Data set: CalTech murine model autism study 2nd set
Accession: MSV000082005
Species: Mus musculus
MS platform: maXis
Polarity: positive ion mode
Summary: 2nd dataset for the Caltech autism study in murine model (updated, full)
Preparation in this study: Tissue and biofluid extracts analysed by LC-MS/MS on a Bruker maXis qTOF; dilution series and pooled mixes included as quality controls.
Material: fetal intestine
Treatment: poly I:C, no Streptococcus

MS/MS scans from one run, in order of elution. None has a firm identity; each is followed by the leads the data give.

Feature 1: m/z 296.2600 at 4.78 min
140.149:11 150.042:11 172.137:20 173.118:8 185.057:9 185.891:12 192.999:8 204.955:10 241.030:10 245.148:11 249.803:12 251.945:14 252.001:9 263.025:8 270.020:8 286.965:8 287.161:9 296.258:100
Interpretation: Ion formula probably C18H34NO2+. A better scan would help confirm this.

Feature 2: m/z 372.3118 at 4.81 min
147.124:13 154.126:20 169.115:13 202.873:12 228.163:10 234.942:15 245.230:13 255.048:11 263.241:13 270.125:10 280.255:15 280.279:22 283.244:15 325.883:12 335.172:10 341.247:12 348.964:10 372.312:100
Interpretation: Ion formula probably C21H42NO4+. A better scan would help confirm this. Some main peaks are unassigned, so the spectrum may be mixed.

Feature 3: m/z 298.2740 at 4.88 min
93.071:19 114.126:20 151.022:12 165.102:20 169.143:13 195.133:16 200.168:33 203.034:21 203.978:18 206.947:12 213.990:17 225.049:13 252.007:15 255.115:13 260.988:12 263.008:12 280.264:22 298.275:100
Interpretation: Ion formula probably C18H36NO2+. Some main peaks are unassigned, so the spectrum may be mixed.

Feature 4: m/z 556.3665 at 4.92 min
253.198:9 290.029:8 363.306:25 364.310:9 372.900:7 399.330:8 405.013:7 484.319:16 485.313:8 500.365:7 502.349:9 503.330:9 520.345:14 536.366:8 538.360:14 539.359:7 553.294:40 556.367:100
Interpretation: Losses from the precursor: 2 H2O to 520.345. No formula scored well. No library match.

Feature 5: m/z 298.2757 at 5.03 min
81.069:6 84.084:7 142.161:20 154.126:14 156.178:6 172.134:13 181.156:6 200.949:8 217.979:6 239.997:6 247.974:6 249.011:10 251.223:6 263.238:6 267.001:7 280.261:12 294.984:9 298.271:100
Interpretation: Losses from the precursor: H2O + NH3 to 263.238. Fragments with one fitting formula: 172.134 C9H18NO2+, 81.069 C6H9+. No formula scored well. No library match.

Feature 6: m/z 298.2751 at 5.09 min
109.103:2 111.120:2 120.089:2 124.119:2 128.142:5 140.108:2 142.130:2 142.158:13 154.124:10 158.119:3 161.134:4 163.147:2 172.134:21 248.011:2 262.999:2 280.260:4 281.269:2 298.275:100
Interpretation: The ion is C18H36NO2+.

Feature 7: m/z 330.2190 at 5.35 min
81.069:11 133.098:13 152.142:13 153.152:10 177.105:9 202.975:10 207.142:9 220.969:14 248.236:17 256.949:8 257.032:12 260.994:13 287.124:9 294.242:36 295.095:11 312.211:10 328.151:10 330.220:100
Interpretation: Losses from the precursor: HCl to 294.242. Fragments with one fitting formula: 81.069 C6H9+. No formula scored well. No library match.

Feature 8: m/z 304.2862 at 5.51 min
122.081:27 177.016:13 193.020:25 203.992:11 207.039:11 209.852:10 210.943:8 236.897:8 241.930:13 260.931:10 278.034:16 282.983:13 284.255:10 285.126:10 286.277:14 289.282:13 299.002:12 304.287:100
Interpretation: Losses from the precursor: H2O to 286.277. Fragments with one fitting formula: 122.081 C4H12NO3+. No formula scored well. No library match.
